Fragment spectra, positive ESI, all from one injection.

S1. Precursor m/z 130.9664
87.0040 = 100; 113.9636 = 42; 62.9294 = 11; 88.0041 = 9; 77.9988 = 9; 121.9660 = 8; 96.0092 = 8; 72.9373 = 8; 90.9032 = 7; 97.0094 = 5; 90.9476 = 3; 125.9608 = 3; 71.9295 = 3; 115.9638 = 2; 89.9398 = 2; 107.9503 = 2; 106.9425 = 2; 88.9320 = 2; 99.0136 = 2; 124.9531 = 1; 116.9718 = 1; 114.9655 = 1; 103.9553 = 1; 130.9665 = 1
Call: Likely inorganic or metal-containing ion. (p = 0.80). Elutes at 11.8 min.

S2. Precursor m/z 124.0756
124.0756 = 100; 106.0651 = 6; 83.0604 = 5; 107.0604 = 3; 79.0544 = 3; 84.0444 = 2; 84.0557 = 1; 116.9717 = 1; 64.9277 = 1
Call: Likely formula C7H9NO ([M+H]+, ion C7H10NO+). Elutes at 8.9 min.

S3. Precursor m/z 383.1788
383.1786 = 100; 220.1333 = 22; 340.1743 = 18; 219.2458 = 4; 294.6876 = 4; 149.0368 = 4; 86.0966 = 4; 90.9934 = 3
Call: Neutral losses: HNCO to 340.1743. Elutes at 2.6 min.

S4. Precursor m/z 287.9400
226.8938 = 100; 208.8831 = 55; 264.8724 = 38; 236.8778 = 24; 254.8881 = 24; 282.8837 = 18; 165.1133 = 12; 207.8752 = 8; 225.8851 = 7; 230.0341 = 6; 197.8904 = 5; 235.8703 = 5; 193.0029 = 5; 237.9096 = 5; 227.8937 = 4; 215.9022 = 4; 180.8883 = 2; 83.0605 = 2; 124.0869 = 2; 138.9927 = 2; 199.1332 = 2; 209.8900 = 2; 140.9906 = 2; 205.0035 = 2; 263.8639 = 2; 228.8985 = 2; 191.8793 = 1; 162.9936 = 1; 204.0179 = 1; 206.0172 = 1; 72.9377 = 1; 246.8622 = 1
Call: Likely inorganic or metal-containing ion. (p = 0.80). Elutes at 11.8 min.

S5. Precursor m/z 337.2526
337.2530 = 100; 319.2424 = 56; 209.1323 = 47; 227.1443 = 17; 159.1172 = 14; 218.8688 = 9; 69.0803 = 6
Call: Ion formula probably C24H33O+. (p = 0.84). Elutes at 4.5 min.
Assigned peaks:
- 337.2530 precursor
- 319.2424 C24H31+ (loss of H2O)
- 209.1323 C16H17+
- 159.1172 C12H15+

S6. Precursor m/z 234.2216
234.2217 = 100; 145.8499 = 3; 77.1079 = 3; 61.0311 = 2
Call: Ion formula probably C16H28N+. Elutes at 8.6 min.

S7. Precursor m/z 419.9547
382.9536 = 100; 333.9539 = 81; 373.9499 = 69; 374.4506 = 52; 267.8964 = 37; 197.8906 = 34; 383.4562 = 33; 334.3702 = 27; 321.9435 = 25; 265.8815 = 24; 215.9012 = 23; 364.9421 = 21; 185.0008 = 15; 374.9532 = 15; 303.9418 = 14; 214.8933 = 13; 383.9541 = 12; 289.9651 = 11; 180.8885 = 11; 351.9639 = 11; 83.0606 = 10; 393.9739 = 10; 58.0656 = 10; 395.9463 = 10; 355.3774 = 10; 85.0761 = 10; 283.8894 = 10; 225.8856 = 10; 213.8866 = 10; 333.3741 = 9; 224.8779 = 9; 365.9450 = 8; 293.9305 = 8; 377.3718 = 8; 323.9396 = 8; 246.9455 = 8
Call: Likely inorganic or metal-containing ion. (p = 0.65). Elutes at 11.9 min.

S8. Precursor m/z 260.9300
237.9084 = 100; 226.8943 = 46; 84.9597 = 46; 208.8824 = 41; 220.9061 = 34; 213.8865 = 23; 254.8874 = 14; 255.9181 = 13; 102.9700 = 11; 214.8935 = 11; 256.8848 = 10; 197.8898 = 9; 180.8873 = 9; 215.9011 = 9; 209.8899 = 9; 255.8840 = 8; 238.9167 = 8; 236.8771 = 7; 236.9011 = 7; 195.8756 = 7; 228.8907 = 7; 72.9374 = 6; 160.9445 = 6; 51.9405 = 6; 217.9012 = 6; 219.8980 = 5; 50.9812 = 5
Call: Likely inorganic or metal-containing ion. (p = 0.80). Elutes at 12.1 min.

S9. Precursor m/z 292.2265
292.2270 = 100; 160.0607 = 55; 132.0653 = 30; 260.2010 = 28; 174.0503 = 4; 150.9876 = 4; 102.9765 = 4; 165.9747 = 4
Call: Ion formula probably C18H30NO2+. A better scan would help confirm this. Elutes at 4.5 min.

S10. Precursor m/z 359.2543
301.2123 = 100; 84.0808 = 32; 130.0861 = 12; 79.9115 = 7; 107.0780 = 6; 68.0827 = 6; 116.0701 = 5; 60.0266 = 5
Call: Likely formula C18H34N2O5 ([M+H]+, ion C18H35N2O5+). (p = 0.85). Elutes at 2.3 min.
Assigned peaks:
- 301.2123 C15H29N2O4+ (loss of C3H6O)
- 130.0861 C6H12NO2+
- 116.0701 C5H10NO2+
- 84.0808 C5H10N+

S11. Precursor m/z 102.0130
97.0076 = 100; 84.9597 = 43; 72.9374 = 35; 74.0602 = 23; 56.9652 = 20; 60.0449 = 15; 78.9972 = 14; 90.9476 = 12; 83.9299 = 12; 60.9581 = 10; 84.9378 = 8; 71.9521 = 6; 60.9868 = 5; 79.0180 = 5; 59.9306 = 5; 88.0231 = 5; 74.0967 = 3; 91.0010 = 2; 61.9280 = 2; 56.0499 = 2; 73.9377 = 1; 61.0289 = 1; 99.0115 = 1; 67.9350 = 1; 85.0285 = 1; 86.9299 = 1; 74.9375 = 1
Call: Likely inorganic or metal-containing ion. (p = 0.80). Elutes at 12.2 min.

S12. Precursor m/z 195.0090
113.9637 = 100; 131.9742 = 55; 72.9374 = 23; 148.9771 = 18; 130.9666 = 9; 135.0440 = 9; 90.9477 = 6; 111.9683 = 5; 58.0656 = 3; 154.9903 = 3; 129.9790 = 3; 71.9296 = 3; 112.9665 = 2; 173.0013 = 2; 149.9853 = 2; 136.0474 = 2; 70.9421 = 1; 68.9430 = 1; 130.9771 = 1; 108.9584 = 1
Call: Likely inorganic or metal-containing ion. (p = 0.80). Elutes at 8.1 min.

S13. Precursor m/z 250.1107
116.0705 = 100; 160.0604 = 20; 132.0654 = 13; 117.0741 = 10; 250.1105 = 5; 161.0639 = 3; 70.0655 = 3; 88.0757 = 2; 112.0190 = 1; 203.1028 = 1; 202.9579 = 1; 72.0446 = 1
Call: Candidate ion formulas, none certain: C10H20NO4S+ (73% of fragment height). Assuming C10H20NO4S+: main product ions: 160.0604 C6H10NO4+, 132.0654 C5H10NO3+, 116.0705 C5H10NO2+. Elutes at 0.8 min.

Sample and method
Sample origin: Rattus norvegicus
Instrument: Q Exactive
Preparation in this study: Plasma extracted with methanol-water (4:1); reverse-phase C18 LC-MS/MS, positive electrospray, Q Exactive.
Sample metadata: method: C18 reverse phase, positive mode, Q Exactive; extract: methanol-water (4:1); material: blood plasma; time: day 60; treatment: control diet; latitude and longitude as deposited: 40.10 N, 102.50 W; light cycle: circadian disruption; strain: Sprague-Dawley
Title: ONR Primary - Rat - plasma
